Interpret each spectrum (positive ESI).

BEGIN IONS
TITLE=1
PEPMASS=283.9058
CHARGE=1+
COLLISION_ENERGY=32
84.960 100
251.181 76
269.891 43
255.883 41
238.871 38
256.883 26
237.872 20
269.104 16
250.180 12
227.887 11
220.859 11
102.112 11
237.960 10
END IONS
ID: Likely inorganic or metal-containing ion. Observed at 12.3 min.

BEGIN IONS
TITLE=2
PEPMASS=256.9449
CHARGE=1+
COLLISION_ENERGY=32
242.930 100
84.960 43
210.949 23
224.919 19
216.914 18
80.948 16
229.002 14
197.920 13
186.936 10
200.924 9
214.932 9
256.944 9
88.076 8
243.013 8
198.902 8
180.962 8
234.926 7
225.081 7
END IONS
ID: Likely inorganic or metal-containing ion. The spectrum may be mixed. Observed at 12.3 min.

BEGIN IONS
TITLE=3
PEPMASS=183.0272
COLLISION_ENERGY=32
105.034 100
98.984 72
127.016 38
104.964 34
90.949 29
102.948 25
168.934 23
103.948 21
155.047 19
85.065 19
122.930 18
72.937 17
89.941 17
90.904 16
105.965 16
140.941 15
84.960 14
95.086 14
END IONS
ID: Likely inorganic or metal-containing ion. The spectrum may be mixed. Observed at 12.3 min.

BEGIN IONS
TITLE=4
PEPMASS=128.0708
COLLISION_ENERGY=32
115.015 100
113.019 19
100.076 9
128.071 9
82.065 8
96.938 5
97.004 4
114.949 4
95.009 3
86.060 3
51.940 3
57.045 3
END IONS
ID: Composition C6H10NO2+; not identified further. This scan alone may not settle the call. Much of the strong signal is not assigned to this ion. The spectrum may be mixed. Observed at 12.3 min.

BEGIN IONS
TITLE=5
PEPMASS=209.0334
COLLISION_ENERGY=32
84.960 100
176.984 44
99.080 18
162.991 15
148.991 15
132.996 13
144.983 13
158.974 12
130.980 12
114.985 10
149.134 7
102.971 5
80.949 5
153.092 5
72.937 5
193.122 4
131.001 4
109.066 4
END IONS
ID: Likely inorganic or metal-containing ion. The spectrum may be mixed. Observed at 12.3 min.

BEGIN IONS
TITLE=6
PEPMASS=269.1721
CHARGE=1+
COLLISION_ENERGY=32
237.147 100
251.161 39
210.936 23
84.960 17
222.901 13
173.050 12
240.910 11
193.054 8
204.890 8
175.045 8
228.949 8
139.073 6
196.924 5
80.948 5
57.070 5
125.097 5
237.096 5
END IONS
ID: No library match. No confident formula. Precursor loses H2O to 251.161, CH4O to 237.147. Fragments with one fitting formula: 57.070 C4H9+. Observed at 12.3 min.

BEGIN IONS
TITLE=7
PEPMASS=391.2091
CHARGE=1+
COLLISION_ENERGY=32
391.209 100 C20H32NaO6+ (precursor)
149.023 86 C8H5O3+
167.036 10
277.100 7
71.086 7 C5H11+
149.048 6
266.978 5
80.948 4
57.070 4 C4H9+
56.986 4
END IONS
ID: Likely formula C20H32O6 ([M+Na]+, ion C20H32NaO6+). This scan alone may not settle the call. The spectrum may be mixed. Observed at 12.3 min.

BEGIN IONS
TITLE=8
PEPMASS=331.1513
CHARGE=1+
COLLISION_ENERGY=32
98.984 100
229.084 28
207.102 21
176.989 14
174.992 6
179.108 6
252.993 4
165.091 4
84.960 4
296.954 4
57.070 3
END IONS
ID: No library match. Candidate ion formulas, none certain: C17H24NaO5+ (58% of fragment height). Observed at 12.3 min.

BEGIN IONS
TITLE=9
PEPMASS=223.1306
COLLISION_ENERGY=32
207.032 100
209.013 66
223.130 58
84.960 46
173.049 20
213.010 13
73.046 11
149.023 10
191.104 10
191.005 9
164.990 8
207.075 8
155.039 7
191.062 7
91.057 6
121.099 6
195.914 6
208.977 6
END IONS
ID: Likely siloxane background ion. The spectrum may be mixed. Observed at 12.3 min.

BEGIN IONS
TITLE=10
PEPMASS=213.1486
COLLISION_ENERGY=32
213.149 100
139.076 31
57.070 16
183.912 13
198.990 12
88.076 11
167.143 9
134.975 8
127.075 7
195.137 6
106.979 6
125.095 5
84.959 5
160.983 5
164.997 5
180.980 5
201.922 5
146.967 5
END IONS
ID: Composition C12H21O3+; not identified further. The spectrum may be mixed. Observed at 12.3 min.

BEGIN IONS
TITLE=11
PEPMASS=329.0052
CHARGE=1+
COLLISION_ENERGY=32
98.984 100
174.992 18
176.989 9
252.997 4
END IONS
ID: Tentative composition C9H19Cl3O4P+. What was isolated is the M+2 isotope of that ion. Observed at 12.4 min.

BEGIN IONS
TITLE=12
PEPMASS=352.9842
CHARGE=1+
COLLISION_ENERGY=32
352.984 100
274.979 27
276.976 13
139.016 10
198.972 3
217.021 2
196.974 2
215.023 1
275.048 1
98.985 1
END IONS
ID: Likely inorganic or metal-containing ion. Observed at 12.4 min.

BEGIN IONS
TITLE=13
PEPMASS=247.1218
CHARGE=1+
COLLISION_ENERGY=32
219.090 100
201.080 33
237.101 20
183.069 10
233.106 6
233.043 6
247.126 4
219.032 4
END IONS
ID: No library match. No confident formula. Precursor loses C2H4 to 219.090, C2H6O to 201.080. Observed at 12.4 min.

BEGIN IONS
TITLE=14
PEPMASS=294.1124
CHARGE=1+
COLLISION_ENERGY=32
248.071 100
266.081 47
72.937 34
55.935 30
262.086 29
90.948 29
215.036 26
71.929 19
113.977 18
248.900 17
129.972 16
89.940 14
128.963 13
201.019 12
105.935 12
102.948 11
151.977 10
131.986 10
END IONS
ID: Reads as iron adduct ion (FeC11H26O5+). Observed at 12.4 min.

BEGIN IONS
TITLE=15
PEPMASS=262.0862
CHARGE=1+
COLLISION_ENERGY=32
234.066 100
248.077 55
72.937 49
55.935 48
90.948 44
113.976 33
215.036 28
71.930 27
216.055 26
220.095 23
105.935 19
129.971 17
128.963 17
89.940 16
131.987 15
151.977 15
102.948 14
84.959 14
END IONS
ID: Reads as iron adduct ion (FeC10H22O4+). Observed at 12.4 min.

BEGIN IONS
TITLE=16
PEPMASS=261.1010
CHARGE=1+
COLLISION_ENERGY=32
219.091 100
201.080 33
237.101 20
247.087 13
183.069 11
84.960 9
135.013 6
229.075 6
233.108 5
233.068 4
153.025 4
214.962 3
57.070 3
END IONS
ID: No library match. No confident formula. Precursor loses C2H2O to 219.091, C2H4O2 to 201.080. The spectrum may be mixed. Observed at 12.4 min.

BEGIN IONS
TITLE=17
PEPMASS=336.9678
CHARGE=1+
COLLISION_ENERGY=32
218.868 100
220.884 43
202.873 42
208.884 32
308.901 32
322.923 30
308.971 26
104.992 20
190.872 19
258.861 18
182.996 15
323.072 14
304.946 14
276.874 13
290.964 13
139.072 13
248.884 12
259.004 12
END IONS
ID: Likely inorganic or metal-containing ion. The spectrum may be mixed. Observed at 12.4 min.

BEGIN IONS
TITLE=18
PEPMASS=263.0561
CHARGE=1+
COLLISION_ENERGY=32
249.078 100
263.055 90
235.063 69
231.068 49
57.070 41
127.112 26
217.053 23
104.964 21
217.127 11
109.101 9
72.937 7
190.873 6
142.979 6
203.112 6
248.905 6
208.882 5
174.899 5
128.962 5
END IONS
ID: Likely inorganic or metal-containing ion. This scan alone may not settle the call. Observed at 12.4 min.

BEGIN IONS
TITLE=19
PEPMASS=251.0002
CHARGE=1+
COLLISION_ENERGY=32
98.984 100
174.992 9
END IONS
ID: Tentatively Bis-(1-chloro-2-propyl) phosphate, CC(CCl)OP(=O)(O)OC(C)CCl (C6H13Cl2O4P, [M+H]+). Class: Organic phosphoric acids and derivatives. Observed at 12.4 min.
Possible structures for C6H13Cl2O4P [M+H]+ (probability): Bis-(1-chloro-2-propyl) phosphate, CC(CCl)OP(=O)(O)OC(C)CCl 0.69 | something else 0.31

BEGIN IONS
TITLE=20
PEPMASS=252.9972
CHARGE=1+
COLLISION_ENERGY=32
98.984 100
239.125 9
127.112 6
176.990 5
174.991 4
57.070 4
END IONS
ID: Tentatively Bis-(1-chloro-2-propyl) phosphate, CC(CCl)OP(=O)(O)OC(C)CCl (C6H13Cl2O4P, [M+H]+). Class: Organic phosphoric acids and derivatives. What was isolated is the M+2 isotope of that ion. Observed at 12.4 min.

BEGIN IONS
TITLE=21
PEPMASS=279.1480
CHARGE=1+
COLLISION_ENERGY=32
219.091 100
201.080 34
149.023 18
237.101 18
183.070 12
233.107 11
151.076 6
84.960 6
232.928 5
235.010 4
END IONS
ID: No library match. No confident formula. Precursor loses C3H6 to 237.101, C2H6O to 233.107. Observed at 12.4 min.

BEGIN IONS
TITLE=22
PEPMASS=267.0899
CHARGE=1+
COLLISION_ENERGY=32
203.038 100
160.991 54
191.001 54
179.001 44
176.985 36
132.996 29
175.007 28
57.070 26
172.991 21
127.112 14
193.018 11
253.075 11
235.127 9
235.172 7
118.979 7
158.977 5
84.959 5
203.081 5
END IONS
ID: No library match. Candidate ion formulas, none certain: C10H19O6S+ (30% of fragment height). Fragments with one fitting formula: 127.112 C8H15O+, 57.070 C4H9+. Observed at 12.4 min.

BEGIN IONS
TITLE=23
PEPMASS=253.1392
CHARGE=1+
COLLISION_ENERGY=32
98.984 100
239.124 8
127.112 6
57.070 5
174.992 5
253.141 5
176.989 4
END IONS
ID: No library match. No confident formula. Fragments with one fitting formula: 57.070 C4H9+. The spectrum may be mixed. Observed at 12.4 min.

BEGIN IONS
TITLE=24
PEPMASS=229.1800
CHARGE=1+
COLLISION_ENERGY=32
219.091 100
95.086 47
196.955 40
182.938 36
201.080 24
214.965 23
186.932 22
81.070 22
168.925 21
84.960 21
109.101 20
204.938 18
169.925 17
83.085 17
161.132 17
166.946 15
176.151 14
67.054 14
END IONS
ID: Tentative composition C13H25O3+. Much of the strong signal is not assigned to this ion. The spectrum may be mixed. Observed at 12.4 min.

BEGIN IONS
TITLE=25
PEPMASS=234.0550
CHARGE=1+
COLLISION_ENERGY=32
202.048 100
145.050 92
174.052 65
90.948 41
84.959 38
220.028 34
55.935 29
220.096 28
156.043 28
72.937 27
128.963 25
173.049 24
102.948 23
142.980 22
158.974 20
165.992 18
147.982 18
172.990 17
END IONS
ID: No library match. No confident formula. Precursor loses C5H8 to 165.992. Fragments with one fitting formula: 145.050 C6H9O4+. Observed at 12.4 min.

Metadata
Organism: Homo sapiens
Mass spectrometer: Thermo Q Exactive HF-X Orbitrap
Material: NIST SRM 1950 blood plasma
Run type: standard
Run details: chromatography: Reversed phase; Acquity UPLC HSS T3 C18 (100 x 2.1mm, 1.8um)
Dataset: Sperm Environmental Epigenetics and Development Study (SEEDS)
